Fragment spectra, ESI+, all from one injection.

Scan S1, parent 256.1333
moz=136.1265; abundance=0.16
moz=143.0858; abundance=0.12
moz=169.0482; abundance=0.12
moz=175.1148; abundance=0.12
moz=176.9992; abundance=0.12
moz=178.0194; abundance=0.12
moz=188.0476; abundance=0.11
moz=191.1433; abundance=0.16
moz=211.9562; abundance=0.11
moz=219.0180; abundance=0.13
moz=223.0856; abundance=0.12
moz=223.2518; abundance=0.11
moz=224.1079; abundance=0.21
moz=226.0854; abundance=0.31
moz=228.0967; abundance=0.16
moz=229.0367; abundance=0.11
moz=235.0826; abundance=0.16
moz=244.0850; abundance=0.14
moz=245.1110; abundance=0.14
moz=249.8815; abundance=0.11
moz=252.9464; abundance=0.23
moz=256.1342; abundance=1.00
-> Tentative composition C16H18NO2+. Some main peaks are unassigned, so the spectrum may be mixed. Retention time: 2.1 min.

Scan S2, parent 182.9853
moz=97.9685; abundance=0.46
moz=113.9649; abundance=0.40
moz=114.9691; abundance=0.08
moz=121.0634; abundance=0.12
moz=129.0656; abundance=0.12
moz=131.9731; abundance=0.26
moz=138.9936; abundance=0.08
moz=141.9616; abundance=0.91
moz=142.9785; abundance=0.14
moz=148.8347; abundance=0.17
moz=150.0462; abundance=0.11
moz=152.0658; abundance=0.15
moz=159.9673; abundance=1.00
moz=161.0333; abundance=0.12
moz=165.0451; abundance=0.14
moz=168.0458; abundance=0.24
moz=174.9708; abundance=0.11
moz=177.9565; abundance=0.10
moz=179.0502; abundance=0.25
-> Reads as inorganic or metal-containing ion. Retention time: 2.1 min.

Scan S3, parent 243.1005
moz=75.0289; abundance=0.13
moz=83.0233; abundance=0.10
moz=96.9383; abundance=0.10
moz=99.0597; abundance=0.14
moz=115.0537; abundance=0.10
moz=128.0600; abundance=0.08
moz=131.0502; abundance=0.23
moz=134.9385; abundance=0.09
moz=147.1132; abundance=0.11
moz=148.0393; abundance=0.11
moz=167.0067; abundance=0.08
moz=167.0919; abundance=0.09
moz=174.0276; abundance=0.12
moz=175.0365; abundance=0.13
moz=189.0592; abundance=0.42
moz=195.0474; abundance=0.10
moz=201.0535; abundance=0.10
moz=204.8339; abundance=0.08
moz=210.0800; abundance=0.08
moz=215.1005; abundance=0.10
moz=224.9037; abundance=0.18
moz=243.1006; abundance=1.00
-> The ion is C15H15O3+. This scan alone may not settle the call. Retention time: 2.3 min.

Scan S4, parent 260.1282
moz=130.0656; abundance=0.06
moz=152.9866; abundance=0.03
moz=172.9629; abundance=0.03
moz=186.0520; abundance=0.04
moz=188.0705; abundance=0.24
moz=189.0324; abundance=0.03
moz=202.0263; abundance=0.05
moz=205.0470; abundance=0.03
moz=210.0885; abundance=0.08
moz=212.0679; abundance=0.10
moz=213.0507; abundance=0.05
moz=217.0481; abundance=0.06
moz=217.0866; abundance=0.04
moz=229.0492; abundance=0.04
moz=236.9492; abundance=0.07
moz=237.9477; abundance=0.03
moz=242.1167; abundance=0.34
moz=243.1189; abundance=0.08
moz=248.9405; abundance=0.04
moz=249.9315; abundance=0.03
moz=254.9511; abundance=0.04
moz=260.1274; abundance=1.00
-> Ion C15H18NO3+, likely [M+H]+ of C15H17NO3; structure open. Retention time: 2.2 min.
Peak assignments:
130.0656 C9H8N+
188.0705 C11H10NO2+
217.0866 C13H13O3+
242.1167 C15H16NO2+
260.1274 C15H18NO3+ precursor
Structure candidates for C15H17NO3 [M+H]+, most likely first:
Platydesmine, COc1c2c(nc3ccccc13)OC(C(C)(C)O)C2: 0.18
Ribalinine, Cn1c2c(c(=O)c3ccccc31)CC(O)C(C)(C)O2: 0.04
COc1c(C=CC(C)(C)O)c(=O)[nH]c2ccccc12: 0.04
Cn1c2c(c(=O)c3ccccc31)CC(C(C)(C)O)O2: 0.03
other: 0.71

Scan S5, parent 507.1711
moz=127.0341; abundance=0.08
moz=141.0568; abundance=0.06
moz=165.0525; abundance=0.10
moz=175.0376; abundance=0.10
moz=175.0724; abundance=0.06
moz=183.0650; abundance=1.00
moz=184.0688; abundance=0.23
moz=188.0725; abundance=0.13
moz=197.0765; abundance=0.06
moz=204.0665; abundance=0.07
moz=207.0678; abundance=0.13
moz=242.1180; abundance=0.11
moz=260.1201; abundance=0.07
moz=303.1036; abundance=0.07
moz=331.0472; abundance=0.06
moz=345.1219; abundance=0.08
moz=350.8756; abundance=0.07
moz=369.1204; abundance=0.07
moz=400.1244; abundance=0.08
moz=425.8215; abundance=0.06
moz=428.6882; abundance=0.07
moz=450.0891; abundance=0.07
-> Tentative composition C21H31O14+. This scan alone may not settle the call. Retention time: 2.2 min.
Peak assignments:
175.0376 C10H7O3+
183.0650 C9H11O4+
369.1204 C17H21O9+

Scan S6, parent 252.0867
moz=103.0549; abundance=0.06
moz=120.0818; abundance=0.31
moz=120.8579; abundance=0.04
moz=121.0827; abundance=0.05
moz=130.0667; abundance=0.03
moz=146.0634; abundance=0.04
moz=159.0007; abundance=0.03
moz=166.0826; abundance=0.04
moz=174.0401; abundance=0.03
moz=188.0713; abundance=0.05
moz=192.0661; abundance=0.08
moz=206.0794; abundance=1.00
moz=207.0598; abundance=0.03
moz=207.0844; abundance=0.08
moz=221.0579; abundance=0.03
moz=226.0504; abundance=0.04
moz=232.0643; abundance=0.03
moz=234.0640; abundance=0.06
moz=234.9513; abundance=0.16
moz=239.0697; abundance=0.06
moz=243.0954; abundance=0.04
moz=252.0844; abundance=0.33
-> Ion C12H14NO5+, likely [M+H]+ of C12H13NO5; structure open. Retention time: 2.2 min.
Peak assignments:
103.0549 C8H7+
120.0818 C8H10N+
188.0713 C11H10NO2+
192.0661 C10H10NO3+
206.0794 C11H12NO3+
252.0844 C12H14NO5+ precursor

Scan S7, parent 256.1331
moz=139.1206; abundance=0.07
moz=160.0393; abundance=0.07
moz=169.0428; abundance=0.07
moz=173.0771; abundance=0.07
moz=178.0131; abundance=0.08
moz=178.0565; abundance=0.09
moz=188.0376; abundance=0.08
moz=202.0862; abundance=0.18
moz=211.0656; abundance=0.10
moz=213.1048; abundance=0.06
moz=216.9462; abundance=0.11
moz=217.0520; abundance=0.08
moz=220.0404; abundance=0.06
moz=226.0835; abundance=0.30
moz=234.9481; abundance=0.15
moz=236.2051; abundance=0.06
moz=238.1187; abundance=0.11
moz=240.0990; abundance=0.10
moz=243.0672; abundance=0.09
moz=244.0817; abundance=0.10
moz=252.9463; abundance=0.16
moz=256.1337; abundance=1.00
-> Tentative composition C16H18NO2+. Retention time: 2.0 min.

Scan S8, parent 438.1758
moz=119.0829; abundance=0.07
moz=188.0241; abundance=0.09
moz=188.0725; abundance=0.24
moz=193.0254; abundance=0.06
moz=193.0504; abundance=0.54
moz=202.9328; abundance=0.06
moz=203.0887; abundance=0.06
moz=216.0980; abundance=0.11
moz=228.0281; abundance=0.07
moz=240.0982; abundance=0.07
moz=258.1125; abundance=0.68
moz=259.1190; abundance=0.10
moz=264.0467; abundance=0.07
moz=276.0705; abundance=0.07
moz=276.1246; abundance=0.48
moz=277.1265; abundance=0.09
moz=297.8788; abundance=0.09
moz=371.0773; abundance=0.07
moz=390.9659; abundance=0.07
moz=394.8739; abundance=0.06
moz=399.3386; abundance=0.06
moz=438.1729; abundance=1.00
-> The ion is C21H28NO9+. This scan alone may not settle the call. Retention time: 2.1 min.
Peak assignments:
193.0504 C10H9O4+
258.1125 C15H16NO3+
259.1190 C12H19O6+
276.0705 C10H14NO8+
276.1246 C15H18NO4+
438.1729 C21H28NO9+ precursor

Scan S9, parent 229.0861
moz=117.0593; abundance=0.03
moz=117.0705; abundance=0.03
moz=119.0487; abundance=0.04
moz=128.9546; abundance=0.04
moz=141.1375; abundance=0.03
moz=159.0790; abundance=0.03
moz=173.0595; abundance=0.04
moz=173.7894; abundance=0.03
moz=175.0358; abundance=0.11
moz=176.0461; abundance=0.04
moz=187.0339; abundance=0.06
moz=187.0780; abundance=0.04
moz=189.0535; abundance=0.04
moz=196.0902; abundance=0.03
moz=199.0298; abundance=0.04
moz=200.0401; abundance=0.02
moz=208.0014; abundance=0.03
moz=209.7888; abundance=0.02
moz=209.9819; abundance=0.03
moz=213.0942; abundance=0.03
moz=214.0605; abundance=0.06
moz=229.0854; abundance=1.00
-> Tentative composition C14H13O3+. Retention time: 2.1 min.

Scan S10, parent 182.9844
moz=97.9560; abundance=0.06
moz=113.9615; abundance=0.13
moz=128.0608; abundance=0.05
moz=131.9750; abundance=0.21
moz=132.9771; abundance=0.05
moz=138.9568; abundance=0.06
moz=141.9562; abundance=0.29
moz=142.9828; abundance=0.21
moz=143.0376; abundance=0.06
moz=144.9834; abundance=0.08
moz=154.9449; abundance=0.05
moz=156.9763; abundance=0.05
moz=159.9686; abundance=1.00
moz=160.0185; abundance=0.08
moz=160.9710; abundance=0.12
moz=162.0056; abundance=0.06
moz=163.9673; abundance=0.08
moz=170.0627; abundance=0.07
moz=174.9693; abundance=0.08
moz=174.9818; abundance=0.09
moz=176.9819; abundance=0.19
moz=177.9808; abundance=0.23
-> Reads as inorganic or metal-containing ion. Retention time: 2.1 min.

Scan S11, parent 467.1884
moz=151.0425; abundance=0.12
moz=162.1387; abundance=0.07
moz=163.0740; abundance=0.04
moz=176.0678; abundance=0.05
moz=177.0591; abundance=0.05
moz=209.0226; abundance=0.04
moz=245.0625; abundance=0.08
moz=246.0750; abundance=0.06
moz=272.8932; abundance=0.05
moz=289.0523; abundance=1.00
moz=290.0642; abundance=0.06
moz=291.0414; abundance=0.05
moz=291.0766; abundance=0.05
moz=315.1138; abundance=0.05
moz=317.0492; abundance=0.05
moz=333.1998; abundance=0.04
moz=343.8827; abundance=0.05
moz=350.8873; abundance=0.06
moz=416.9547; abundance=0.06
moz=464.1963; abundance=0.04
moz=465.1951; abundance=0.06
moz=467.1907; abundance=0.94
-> Tentative composition C21H32NaO10+. This scan alone may not settle the call. Retention time: 2.0 min.
Peak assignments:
245.0625 C8H14NaO7+
289.0523 C9H14NaO9+
467.1907 C21H32NaO10+ precursor

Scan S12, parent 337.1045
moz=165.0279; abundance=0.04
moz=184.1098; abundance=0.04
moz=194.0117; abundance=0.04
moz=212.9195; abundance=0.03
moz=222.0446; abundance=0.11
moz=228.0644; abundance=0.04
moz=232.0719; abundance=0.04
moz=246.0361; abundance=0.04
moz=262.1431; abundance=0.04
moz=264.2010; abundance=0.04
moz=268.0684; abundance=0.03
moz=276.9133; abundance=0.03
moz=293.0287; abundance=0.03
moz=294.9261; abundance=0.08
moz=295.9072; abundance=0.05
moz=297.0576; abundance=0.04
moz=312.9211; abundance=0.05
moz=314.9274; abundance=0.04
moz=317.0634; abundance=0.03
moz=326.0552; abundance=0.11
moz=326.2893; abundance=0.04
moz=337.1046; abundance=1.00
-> Tentative composition C18H18NaO5+. Another ion of the same compound would help confirm this. Retention time: 2.2 min.

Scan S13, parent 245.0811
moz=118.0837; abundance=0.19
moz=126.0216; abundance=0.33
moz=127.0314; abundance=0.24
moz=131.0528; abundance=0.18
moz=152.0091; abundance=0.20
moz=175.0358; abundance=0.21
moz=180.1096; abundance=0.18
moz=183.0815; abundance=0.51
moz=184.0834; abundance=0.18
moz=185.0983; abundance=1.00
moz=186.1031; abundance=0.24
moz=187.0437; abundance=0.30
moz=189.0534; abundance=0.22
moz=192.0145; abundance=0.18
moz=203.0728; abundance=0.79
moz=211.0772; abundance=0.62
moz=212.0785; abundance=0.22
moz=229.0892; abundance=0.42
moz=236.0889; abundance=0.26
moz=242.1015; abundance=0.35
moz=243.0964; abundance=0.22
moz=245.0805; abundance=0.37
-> Tentative composition C14H13O4+. Some main peaks are unassigned, so the spectrum may be mixed. Retention time: 2.3 min.

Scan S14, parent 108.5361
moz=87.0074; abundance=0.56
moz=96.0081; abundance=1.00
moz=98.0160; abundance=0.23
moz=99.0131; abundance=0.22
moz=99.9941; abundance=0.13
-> Not annotated. Retention time: 2.1 min.

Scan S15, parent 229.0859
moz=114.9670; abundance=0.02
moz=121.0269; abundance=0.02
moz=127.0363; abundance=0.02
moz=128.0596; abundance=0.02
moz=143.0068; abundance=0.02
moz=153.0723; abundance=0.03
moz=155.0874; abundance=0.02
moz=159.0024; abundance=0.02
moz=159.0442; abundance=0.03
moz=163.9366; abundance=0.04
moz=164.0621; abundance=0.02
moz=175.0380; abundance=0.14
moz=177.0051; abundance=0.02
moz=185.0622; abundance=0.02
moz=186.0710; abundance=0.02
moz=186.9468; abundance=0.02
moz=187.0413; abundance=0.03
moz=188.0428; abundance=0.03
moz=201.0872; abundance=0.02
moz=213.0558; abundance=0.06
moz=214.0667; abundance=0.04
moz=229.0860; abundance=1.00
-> The ion is C14H13O3+. Retention time: 2.1 min.

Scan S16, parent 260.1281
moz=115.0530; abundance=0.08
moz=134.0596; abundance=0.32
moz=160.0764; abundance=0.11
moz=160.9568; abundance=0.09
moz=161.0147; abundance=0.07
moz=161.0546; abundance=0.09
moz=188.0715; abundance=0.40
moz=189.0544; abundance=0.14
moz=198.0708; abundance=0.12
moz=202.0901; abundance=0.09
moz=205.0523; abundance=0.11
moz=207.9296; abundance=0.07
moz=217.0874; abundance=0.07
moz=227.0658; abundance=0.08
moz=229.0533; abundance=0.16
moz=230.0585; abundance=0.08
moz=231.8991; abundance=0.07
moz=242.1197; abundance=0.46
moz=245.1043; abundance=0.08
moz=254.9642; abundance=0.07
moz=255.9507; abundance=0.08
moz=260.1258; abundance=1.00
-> Ion C15H18NO3+, likely [M+H]+ of C15H17NO3; structure open. Retention time: 2.4 min.

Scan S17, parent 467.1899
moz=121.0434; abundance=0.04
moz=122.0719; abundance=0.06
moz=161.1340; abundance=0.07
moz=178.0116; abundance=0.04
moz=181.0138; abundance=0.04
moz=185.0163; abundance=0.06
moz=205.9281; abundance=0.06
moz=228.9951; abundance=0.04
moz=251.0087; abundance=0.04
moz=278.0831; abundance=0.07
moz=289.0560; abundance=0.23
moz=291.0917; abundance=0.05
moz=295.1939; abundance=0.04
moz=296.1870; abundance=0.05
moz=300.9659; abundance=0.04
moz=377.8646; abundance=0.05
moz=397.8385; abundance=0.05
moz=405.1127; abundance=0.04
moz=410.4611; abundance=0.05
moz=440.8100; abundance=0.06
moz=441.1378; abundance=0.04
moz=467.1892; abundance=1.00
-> Tentative composition C21H32NaO10+. This scan alone may not settle the call. Retention time: 2.0 min.

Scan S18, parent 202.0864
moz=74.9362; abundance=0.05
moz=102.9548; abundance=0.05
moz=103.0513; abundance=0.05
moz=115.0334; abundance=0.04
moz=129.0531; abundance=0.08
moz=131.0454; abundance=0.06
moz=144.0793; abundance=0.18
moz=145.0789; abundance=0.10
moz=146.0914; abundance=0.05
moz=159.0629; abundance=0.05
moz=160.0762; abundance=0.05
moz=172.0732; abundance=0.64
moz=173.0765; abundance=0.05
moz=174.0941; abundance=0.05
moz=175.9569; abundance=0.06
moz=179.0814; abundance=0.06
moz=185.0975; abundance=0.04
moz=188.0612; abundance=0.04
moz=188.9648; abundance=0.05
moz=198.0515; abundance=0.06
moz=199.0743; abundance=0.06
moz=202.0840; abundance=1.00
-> Tentative composition C12H12NO2+. Retention time: 2.0 min.

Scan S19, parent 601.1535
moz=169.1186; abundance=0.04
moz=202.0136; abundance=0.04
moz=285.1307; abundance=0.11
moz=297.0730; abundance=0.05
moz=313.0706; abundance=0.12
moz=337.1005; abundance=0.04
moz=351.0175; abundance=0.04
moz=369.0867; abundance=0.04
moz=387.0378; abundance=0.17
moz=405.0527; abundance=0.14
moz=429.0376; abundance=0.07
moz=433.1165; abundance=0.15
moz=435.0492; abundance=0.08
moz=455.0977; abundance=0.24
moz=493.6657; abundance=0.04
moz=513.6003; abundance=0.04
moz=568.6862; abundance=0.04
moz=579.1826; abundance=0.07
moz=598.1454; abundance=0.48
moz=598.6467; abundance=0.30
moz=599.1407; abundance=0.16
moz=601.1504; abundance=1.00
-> Tentative composition C27H30NaO14+. Retention time: 2.4 min.

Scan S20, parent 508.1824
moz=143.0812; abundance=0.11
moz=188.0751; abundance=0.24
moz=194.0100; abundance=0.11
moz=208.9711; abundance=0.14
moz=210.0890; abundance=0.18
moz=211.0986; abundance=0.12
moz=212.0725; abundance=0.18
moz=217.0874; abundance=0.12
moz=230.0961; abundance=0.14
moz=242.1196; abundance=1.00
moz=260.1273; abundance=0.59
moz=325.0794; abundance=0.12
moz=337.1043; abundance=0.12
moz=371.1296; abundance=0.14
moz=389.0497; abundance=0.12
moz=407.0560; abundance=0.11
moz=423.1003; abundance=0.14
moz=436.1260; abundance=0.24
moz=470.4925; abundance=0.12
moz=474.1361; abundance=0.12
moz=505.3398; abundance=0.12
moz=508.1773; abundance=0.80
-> The ion is C24H30NO11+. This scan alone may not settle the call. Retention time: 2.3 min.

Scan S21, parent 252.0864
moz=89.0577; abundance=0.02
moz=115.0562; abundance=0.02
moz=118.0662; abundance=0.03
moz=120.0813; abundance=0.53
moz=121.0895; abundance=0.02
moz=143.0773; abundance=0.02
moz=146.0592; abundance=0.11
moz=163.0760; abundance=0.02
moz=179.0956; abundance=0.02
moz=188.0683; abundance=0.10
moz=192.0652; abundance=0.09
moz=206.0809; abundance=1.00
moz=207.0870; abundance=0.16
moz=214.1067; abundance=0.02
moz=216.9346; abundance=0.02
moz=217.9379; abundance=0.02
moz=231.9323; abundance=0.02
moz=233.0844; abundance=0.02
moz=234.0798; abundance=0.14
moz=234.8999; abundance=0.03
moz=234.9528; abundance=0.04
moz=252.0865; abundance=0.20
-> Likely n-carboxyacetyl-d-phenylalanine, O=C(O)CC(=O)NC(Cc1ccccc1)C(=O)O (C12H13NO5, [M+H]+). Likely class: Carboxylic acids and derivatives. Retention time: 2.2 min.
Peak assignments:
120.0813 C8H10N+ phenylalanine immonium
146.0592 C9H8NO+
192.0652 C10H10NO3+ from *C(=O)NC(Cc1ccccc1)C(=O)O
206.0809 C11H12NO3+
252.0865 C12H14NO5+ precursor
Structure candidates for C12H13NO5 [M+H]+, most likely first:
n-carboxyacetyl-d-phenylalanine, O=C(O)CC(=O)NC(Cc1ccccc1)C(=O)O: 0.72
other: 0.28

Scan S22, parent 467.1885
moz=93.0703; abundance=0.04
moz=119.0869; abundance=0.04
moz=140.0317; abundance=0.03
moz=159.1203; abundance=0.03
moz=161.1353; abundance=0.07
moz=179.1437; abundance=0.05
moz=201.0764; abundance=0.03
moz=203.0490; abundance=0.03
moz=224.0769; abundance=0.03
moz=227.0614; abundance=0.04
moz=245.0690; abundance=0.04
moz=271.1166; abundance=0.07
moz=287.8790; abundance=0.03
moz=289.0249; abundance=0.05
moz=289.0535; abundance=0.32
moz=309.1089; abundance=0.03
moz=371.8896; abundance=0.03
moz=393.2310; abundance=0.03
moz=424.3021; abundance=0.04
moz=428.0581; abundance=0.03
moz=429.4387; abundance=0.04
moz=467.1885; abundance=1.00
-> Tentative composition C21H32NaO10+. This scan alone may not settle the call. Retention time: 2.0 min.
Peak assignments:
93.0703 C7H9+
179.1437 C12H19O+
201.0764 C9H13O5+
309.1089 C19H17O4+
467.1885 C21H32NaO10+ precursor

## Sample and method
Organism or sample type: Citrus sinensis
Mass spectrometer: maXis 4G
Preparation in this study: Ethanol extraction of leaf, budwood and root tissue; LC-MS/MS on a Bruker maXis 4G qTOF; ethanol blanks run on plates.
Disease rating: 0.5
Strain: Parson Brown scion
Setting: orchard grove
Genotype: rootstock Sour Orange
Extract: ethanol
Material: Roots
Study: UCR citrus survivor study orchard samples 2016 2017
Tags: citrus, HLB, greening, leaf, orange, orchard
